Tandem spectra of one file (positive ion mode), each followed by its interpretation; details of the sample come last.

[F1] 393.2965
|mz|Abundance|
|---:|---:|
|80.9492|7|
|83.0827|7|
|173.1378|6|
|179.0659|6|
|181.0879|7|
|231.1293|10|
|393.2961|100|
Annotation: Ion formula probably C22H42NaO4+. Another ion of the same compound would help confirm this. RT = 7.1 min

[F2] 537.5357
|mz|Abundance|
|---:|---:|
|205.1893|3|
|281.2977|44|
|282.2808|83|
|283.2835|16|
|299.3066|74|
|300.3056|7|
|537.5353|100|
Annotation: The ion is C34H69N2O2+. A better scan would help confirm this. RT = 7.5 min

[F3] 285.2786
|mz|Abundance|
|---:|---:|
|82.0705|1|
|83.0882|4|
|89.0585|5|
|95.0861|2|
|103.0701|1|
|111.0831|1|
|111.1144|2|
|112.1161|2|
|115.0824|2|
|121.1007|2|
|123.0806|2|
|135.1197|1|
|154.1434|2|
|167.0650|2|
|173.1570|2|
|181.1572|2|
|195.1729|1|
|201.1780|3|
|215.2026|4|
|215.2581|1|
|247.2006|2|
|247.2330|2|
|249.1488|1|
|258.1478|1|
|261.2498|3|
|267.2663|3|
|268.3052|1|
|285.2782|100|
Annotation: Ion formula probably C18H37O2+. RT = 7.5 min

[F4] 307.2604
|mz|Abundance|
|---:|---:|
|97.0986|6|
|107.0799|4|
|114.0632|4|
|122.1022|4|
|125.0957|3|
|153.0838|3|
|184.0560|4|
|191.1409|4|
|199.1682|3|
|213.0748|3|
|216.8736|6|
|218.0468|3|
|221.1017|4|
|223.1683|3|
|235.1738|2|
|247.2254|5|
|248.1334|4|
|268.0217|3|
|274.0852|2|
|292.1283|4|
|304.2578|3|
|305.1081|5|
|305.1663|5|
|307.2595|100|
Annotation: Ion formula probably C18H36NaO2+. Another ion of the same compound would help confirm this. RT = 7.5 min

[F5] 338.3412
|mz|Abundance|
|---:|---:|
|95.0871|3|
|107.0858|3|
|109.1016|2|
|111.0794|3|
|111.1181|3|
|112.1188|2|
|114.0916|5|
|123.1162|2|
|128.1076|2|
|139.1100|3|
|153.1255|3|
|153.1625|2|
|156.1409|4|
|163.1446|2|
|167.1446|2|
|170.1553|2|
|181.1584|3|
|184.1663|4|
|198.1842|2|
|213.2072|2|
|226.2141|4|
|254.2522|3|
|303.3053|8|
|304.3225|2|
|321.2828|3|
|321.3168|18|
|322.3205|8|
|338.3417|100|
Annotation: The ion is C22H44NO+. RT = 7.8 min

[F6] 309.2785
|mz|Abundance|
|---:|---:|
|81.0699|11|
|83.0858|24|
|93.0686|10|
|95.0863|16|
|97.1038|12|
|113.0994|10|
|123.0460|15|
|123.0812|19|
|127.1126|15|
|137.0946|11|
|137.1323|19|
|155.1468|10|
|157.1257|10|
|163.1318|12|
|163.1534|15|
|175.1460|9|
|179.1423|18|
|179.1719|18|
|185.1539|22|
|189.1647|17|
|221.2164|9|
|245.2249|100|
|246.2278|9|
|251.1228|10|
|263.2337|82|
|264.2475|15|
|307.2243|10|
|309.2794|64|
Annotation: A weak lead: FA 18:2 ethyl ester, C20H36O2, [M+H]+. RT = 7.9 min

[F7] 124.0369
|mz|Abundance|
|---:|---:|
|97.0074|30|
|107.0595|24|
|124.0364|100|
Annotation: Ion formula probably C4H7NNaO2+. A better scan would help confirm this. RT = 7.9 min

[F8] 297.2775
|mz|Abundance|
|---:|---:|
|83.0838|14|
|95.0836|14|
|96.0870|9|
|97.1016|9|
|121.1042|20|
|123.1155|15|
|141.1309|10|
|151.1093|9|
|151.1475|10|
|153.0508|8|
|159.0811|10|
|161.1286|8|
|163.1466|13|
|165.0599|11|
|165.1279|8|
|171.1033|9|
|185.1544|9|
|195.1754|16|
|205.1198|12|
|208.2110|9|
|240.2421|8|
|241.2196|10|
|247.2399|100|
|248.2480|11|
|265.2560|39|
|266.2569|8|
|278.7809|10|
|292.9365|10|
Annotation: Ion formula probably C19H37O2+. RT = 8.1 min

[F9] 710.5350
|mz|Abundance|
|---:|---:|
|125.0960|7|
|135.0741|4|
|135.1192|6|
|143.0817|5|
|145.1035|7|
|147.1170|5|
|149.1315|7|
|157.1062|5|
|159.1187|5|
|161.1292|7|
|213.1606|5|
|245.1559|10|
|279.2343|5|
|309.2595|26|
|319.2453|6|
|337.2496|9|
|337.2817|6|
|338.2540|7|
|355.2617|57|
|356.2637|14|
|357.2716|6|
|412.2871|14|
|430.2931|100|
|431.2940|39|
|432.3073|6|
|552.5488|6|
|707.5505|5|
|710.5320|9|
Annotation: Likely formula C44H71NO6 ([M+H]+, ion C44H72NO6+). A better scan would help confirm this. Estimated probability 0.90. RT = 8.5 min.
Annotated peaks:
  710.5320 = C44H72NO6+ (precursor)
  430.2931 = C26H40NO4+
  355.2617 = C24H35O2+
  338.2540 = C16H36NO6+
  149.1315 = C11H17+
  147.1170 = C11H15+
  125.0960 = C8H13O+
Chance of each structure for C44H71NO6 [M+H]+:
  CCCCCC=CCC=CCCCCCCCC(=O)OC1CCC2(C)C(CCC3C2CC(=O)C2(C)C(C(C)CCC(=O)NCC(=O)O)CCC32)C1 (in silico) 17%
  not listed 83%

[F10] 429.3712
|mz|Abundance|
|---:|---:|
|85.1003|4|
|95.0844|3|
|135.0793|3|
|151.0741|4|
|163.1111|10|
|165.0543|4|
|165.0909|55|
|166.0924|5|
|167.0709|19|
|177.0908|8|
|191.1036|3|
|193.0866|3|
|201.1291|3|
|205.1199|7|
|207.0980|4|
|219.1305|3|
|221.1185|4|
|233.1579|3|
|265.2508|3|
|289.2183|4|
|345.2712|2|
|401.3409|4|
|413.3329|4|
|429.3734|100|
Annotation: The ion is C29H49O2+. A better scan would help confirm this. Estimated probability 0.97. RT = 8.8 min.
Annotated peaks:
  429.3734 = C29H49O2+ (precursor)
  401.3409 = C27H45O2+
  265.2508 = C18H33O+
  177.0908 = C11H13O2+
  165.0909 = C10H13O2+
  163.1111 = C11H15O+
  151.0741 = C9H11O2+
  135.0793 = C9H11O+
  95.0844 = C7H11+
  85.1003 = C6H13+

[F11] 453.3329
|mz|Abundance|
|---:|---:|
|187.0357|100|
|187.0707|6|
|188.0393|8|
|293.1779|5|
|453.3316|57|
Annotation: Ion formula probably C28H46NaO3+. Another ion of the same compound would help confirm this. Estimated probability 0.88. RT = 8.8 min.
Annotated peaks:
  453.3316 = C28H46NaO3+ (precursor)
  187.0357 = C9H8NaO3+

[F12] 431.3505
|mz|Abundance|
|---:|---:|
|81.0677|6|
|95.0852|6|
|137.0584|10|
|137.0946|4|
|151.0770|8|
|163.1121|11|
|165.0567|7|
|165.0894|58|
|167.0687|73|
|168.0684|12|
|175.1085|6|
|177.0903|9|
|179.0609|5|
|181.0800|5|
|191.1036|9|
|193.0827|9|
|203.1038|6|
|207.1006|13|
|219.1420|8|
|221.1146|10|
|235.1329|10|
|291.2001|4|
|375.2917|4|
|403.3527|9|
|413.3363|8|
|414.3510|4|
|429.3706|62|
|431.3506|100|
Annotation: The ion is C28H47O3+. A better scan would help confirm this. RT = 8.8 min

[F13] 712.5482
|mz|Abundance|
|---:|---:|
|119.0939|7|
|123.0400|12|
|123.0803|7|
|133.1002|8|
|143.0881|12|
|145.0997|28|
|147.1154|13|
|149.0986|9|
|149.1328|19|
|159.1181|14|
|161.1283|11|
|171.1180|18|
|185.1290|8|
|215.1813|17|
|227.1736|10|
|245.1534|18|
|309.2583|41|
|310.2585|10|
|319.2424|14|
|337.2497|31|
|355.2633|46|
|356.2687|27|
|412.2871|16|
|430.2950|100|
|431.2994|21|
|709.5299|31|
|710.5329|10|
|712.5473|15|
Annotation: Tentatively CCCCCC=CCC=CCCCCCCCC(=O)OC1CCC2(C)C(CCC3C2CC(O)C2(C)C(C(C)CCC(=O)NCC(=O)O)CCC32)C1 or a related isomer (C44H73NO6, [M+H]+). Class: Steroids and steroid derivatives. A better scan would help confirm this. Estimated probability 0.51. RT = 8.9 min.
Annotated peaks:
  712.5473 = C44H74NO6+ (precursor)
  430.2950 = C26H40NO4+
  356.2687 = C24H36O2+•
  355.2633 = C24H35O2+
  319.2424 = C24H31+
  309.2583 = C23H33+
  245.1534 = C16H21O2+
  149.1328 = C11H17+
  133.1002 = C10H13+
  123.0803 = C8H11O+
Chance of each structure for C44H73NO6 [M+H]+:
  CCCCCC=CCC=CCCCCCCCC(=O)OC1CCC2(C)C(CCC3C2CC(O)C2(C)C(C(C)CCC(=O)NCC(=O)O)CCC32)C1 33%
  CCCCCC=CCC=CCCCCCCCC(=O)OC1CCC2(C)C(C1)CC(O)C1C2CCC2(C)C(C(C)CCC(=O)NCC(=O)O)CCC12 (in silico) 5%
  not listed 62%

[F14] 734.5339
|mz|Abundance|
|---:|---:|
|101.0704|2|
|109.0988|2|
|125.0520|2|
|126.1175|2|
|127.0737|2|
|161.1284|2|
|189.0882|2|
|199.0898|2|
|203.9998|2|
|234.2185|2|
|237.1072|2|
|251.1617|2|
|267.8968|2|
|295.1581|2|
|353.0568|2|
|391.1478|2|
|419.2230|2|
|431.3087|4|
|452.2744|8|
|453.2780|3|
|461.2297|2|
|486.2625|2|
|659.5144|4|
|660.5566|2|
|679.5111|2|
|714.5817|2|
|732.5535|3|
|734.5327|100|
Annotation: The ion is C44H73NNaO6+. Another ion of the same compound would help confirm this. RT = 8.9 min

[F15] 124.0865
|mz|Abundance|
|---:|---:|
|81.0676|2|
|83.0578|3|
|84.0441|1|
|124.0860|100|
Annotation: The ion is C6H10N3+. A better scan would help confirm this. RT = 8.9 min

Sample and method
Species: Homo sapiens
MS platform: maXis
Extract: methanol-water (1:1)
Method: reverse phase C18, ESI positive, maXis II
Material: feces
Clinical group: healthy
Title: twin study
